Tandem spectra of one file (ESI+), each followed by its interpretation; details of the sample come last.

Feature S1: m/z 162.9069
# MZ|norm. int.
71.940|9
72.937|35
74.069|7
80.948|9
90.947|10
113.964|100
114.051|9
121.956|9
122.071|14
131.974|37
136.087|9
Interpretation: Reads as inorganic or metal-containing ion. RT = 8.1 min

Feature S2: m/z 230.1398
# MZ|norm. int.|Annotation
84.960|7|
119.963|4|
124.087|18|C6H10N3+
148.086|10|C8H10N3+
192.910|5|
230.139|100|precursor
Interpretation: Ion formula probably C12H16N5+. RT = 0.3 min

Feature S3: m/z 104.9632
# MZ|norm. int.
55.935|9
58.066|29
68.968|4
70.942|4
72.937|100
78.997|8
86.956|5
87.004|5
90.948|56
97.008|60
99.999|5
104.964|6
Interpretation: Reads as inorganic or metal-containing ion. RT = 0.4 min

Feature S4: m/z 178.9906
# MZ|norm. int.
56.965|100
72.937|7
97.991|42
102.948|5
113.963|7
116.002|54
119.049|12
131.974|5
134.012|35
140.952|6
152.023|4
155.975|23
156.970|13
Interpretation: Reads as inorganic or metal-containing ion. RT = 4.9 min

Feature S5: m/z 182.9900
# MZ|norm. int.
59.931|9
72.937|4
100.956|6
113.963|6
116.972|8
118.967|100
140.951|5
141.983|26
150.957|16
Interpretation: Reads as inorganic or metal-containing ion. RT = 7.1 min

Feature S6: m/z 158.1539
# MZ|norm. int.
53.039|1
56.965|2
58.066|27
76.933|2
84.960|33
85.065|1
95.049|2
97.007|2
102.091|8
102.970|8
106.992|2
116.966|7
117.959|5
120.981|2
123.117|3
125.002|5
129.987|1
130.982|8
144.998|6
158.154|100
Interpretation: Ion C9H20NO+, likely [M+H]+ of C9H19NO; structure open. RT = 0.3 min

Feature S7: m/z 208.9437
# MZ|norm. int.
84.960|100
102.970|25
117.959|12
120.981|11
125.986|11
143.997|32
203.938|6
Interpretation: Reads as inorganic or metal-containing ion. RT = 12.2 min

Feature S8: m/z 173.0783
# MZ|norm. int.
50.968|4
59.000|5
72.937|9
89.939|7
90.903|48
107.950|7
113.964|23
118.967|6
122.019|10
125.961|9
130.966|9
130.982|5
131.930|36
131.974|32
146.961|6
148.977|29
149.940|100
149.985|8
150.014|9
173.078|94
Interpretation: Reads as inorganic or metal-containing ion. RT = 0.4 min

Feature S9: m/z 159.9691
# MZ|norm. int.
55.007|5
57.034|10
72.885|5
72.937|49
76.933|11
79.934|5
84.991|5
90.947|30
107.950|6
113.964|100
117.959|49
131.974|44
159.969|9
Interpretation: Reads as inorganic or metal-containing ion. RT = 1.5 min

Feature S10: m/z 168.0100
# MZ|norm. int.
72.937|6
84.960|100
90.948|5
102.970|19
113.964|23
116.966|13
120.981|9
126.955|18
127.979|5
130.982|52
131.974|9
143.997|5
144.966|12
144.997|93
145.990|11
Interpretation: Reads as inorganic or metal-containing ion. RT = 0.4 min

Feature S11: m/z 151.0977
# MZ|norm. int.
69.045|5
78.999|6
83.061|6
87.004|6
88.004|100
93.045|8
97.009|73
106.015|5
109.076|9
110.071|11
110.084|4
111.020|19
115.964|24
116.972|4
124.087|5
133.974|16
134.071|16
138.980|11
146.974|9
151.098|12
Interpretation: Ion formula probably C7H11N4+. This scan alone may not settle the call. Much of the strong signal is not assigned to this ion. RT = 11.9 min

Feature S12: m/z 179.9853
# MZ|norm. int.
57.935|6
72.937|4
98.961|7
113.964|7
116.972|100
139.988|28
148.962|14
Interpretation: Likely iron adduct ion: FeC5H6N3O+. RT = 9.0 min

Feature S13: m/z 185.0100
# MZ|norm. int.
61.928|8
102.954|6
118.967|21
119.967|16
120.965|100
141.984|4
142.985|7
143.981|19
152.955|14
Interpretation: Reads as inorganic or metal-containing ion. RT = 9.1 min

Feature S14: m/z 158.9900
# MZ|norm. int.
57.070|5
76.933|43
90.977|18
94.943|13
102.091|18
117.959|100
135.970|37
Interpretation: Reads as inorganic or metal-containing ion. RT = 9.0 min

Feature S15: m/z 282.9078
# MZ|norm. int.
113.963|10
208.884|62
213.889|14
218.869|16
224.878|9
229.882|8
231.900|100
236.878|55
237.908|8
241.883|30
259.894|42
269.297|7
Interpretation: Reads as inorganic or metal-containing ion. RT = 12.0 min

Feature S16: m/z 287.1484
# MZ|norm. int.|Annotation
50.969|5|
69.034|7|C4H5O+
84.960|6|
90.118|6|
113.059|100|C6H9O2+
120.093|6|
215.091|7|C10H15O5+
222.899|11|
240.910|29|
264.146|6|
264.961|7|
Interpretation: Ion formula probably C14H23O6+. This spectrum alone may not be enough to confirm it. RT = 4.9 min.
Ranked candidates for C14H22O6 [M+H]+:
  C=C(C)C(=O)OCCOCCOCCOC(=O)C(=C)C: 0.35
  other: 0.65

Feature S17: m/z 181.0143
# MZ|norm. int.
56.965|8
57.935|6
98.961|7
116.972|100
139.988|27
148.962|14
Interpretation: Reads as inorganic or metal-containing ion. RT = 7.4 min

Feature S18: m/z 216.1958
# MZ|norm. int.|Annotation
50.079|4|
54.067|4|
76.076|30|C3H10NO+
116.011|5|
116.107|65|C6H14NO+
117.111|6|
151.938|6|
157.026|28|
168.934|6|
211.889|6|
216.196|100|precursor
Interpretation: Ion C12H26NO2+, likely [M+H]+ of C12H25NO2; structure open. This scan alone may not settle the call. RT = 0.4 min.
Ranked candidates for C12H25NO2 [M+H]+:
  1-(2-hydroxypropyl)-2,2,6,6-tetramethylpiperidin-4-ol, CC(O)CN1C(C)(C)CC(O)CC1(C)C: 0.30
  1-(3-hydroxypropyl)-2,2,6,6-tetramethylpiperidin-4-ol, CC1(C)CC(O)CC(C)(C)N1CCCO (in silico): 0.07
  1-(2-methoxyethyl)-2,2,6,6-tetramethylpiperidin-4-ol, COCCN1C(C)(C)CC(O)CC1(C)C: 0.03
  other: 0.60

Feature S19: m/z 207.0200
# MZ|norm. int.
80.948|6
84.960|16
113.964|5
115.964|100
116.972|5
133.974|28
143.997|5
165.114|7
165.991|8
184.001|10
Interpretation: Reads as inorganic or metal-containing ion. This scan alone may not settle the call. RT = 7.5 min

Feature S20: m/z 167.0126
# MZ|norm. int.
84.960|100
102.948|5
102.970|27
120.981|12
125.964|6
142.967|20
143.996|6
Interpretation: Reads as inorganic or metal-containing ion. RT = 5.4 min

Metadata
Source: Homo sapiens
Mass spectrometer: Q Exactive
Study design: Human blood plasma metabolomics from healthy volunteers studied under sleep conditions: baseline versus sleep-deprived/restricted (SCD) across two visits. Plasma was sampled at several times of day.
Sampling clock time: 5:20
Method: C18 positive mode Q Exactive
Extract: methanol-water (4:1)
Time: Visit1
Clinical group: sleep deprivation
Material: blood plasma
Title: ONR Primary - Human-Plasma
Keywords: GNPS, metabolomics, sleep, humans
MassIVE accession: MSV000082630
